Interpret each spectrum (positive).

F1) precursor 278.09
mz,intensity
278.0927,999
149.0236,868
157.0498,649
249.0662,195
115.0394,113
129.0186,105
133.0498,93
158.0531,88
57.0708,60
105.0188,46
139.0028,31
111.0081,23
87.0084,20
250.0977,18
Fragments with one fitting formula: 157.0498 C7H9O4+, 129.0186 C5H5O4+, 115.0394 C5H7O3+. Formula: undetermined. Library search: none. Observed at 28.9 min.

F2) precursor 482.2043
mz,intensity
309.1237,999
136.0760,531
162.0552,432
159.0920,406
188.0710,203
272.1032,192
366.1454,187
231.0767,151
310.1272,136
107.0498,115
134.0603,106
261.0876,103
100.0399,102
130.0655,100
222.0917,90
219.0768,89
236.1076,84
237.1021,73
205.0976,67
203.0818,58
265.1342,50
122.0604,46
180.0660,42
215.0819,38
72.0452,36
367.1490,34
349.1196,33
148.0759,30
Fragments with one fitting formula: 159.0920 C10H11N2+, 136.0760 C8H10NO+, 107.0498 C7H7O+. Formula: undetermined. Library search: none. Observed at 29.0 min.

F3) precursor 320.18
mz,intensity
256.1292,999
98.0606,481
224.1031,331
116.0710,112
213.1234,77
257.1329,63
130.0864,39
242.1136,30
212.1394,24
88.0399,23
Fragments with one fitting formula: 116.0710 C5H10NO2+, 98.0606 C5H8NO+. Formula: undetermined. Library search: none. Observed at 29.0 min.

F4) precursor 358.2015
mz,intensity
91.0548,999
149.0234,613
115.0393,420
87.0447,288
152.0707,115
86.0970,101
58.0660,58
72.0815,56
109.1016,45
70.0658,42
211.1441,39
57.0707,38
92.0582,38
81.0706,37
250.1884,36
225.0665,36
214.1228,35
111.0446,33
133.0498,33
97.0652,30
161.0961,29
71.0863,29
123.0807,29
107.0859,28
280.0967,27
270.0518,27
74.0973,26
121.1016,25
Fragments with one fitting formula: 115.0393 C5H7O3+, 91.0548 C7H7+, 87.0447 C4H7O2+. Formula: undetermined. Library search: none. Observed at 29.1 min.

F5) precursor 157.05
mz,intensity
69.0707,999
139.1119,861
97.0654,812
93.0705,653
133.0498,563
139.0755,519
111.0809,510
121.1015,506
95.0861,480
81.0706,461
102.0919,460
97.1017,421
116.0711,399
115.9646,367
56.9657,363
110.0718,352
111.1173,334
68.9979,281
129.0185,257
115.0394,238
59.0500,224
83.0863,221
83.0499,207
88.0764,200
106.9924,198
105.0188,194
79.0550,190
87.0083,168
Fragments with one fitting formula: 129.0185 C5H5O4+, 115.0394 C5H7O3+, 97.0654 C6H9O+. Formula: undetermined. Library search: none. Observed at 29.2 min.

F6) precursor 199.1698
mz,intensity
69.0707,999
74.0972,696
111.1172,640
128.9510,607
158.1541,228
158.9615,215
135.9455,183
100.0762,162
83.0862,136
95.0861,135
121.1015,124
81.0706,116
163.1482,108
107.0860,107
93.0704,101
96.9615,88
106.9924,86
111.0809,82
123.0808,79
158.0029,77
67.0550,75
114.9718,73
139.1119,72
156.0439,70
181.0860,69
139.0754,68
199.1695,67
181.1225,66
Fragments with one fitting formula: 158.1541 C9H20NO+, 111.1172 C8H15+, 95.0861 C7H11+. Formula: undetermined. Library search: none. Observed at 28.9 min.

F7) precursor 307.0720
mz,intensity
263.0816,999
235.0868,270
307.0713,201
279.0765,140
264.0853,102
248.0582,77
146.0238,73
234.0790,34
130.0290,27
Formula: undetermined. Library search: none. Observed at 29.1 min.

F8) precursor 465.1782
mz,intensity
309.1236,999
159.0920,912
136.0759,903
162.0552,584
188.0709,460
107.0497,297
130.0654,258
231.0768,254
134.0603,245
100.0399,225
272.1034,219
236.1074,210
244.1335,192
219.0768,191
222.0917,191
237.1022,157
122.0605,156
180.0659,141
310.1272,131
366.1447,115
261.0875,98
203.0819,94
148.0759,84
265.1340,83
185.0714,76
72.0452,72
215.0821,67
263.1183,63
Fragments with one fitting formula: 159.0920 C10H11N2+, 136.0759 C8H10NO+, 107.0497 C7H7O+. Formula: undetermined. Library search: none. Observed at 29.0 min.

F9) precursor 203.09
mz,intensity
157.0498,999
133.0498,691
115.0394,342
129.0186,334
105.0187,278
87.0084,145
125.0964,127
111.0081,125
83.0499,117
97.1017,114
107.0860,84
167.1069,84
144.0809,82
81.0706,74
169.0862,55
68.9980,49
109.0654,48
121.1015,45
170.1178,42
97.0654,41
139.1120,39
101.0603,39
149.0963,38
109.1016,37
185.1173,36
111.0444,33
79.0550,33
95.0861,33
Fragments with one fitting formula: 157.0498 C7H9O4+, 133.0498 C5H9O4+, 115.0394 C5H7O3+. Formula: undetermined. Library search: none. Observed at 29.1 min.

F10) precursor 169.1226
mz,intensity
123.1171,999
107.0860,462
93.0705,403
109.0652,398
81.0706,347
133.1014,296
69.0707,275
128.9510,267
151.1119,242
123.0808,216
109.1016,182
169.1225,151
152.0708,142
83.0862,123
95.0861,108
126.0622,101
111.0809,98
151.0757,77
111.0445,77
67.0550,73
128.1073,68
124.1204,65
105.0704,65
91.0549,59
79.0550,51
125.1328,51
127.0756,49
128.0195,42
Fragments with one fitting formula: 123.1171 C9H15+, 107.0860 C8H11+, 93.0705 C7H9+. Formula: undetermined. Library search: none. Observed at 29.1 min.

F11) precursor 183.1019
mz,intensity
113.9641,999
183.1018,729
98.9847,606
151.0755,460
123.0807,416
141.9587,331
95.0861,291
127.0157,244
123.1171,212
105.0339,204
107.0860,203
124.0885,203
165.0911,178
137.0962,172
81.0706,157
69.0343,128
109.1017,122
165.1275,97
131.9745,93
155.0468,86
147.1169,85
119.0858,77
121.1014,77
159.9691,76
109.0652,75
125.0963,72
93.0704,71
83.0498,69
Fragments with one fitting formula: 123.1171 C9H15+, 123.0807 C8H11O+, 95.0861 C7H11+. Formula: undetermined. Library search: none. Observed at 28.9 min.

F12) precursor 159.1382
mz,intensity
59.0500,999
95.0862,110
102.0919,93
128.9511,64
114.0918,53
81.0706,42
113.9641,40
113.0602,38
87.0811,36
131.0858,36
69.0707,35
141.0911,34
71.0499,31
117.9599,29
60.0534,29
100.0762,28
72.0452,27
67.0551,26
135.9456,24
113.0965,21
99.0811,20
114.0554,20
Fragments with one fitting formula: 114.0918 C6H12NO+, 102.0919 C5H12NO+. Formula: undetermined. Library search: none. Observed at 29.1 min.

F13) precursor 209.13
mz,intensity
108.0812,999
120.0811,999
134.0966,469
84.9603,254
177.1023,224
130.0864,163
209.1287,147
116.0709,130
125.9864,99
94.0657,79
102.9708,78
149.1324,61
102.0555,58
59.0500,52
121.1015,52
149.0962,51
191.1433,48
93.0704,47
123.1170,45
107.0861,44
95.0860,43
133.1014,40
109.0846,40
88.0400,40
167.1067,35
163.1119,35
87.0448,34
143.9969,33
Fragments with one fitting formula: 134.0966 C9H12N+, 120.0811 C8H10N+, 108.0812 C7H10N+. Formula: undetermined. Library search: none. Observed at 28.9 min.

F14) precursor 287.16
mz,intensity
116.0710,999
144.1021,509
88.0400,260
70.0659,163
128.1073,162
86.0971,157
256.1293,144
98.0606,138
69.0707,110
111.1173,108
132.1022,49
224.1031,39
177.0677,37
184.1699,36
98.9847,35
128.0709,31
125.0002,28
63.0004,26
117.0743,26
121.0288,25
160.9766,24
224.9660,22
Fragments with one fitting formula: 144.1021 C7H14NO2+, 128.1073 C7H14NO+, 116.0710 C5H10NO2+. Formula: undetermined. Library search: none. Observed at 28.9 min.

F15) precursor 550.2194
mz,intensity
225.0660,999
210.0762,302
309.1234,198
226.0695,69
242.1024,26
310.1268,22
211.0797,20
Formula: undetermined. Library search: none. Observed at 28.8 min.

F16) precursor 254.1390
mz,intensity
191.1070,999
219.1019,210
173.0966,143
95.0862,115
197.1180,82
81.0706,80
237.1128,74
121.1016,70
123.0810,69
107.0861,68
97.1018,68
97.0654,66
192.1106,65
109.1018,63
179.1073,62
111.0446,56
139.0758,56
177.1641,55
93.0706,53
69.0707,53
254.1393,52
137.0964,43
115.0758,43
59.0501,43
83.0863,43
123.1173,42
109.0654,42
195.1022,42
Fragments with one fitting formula: 123.0810 C8H11O+, 121.1016 C9H13+, 107.0861 C8H11+. Formula: undetermined. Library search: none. Observed at 29.2 min.

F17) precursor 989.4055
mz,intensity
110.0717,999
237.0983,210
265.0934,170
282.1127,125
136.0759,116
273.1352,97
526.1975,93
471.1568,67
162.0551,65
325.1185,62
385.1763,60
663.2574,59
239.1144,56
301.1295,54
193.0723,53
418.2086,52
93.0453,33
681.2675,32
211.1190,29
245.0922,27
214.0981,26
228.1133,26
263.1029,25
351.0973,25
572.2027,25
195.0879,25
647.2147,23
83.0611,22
Fragments with one fitting formula: 136.0759 C8H10NO+, 110.0717 C5H8N3+. Formula: undetermined. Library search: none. Observed at 29.0 min.

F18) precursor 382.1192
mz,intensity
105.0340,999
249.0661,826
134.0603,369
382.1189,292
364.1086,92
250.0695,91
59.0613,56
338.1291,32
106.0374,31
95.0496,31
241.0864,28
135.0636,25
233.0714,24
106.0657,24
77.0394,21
Formula: undetermined. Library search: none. Observed at 29.1 min.

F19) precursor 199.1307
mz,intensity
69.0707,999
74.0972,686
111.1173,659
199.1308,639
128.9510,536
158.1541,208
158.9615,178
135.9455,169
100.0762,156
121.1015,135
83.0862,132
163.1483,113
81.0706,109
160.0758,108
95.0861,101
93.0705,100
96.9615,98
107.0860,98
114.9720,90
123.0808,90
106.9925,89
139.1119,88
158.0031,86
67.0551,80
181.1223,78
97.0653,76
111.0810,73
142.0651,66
Fragments with one fitting formula: 123.0808 C8H11O+. Formula: undetermined. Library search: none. Observed at 29.0 min.

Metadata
Source: Aspergillus terreus
Instrument: Q Exactive
Dataset: FAC-MS A terreus
